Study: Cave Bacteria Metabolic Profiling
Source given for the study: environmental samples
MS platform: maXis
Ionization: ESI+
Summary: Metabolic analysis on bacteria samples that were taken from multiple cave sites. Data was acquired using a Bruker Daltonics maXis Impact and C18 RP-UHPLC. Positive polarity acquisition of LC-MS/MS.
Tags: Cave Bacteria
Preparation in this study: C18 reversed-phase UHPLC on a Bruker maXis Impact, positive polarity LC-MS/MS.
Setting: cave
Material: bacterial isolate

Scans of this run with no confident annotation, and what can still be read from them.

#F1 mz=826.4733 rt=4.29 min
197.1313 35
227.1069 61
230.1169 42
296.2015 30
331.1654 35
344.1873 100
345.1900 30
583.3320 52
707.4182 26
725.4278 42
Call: Unknown.

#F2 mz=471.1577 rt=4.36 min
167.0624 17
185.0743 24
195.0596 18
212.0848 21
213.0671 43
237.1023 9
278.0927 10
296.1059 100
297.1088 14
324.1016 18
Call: Formula candidates: C24H27N2O6S+ (score 0.11, explains 97%).

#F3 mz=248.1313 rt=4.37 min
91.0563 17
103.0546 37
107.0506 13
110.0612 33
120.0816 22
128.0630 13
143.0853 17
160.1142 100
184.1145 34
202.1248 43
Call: Ion C14H18NO3+, likely [M+H]+ of C14H17NO3; structure open. Likely class: Carboxylic acids and derivatives. Confidence 0.89.
Peaks: 202.1248 = C13H16NO+; 143.0853 = C11H11+; 120.0816 = C8H10N+; 110.0612 = C6H8NO+; 107.0506 = C7H7O+; 103.0546 = C8H7+
Structure candidates for C14H17NO3 [M+H]+, most likely first: 2-(4-oxopent-2-en-2-ylamino)-3-phenylpropanoic acid, CC(=O)C=C(C)NC(Cc1ccccc1)C(=O)O (0.44); none of these (0.56)
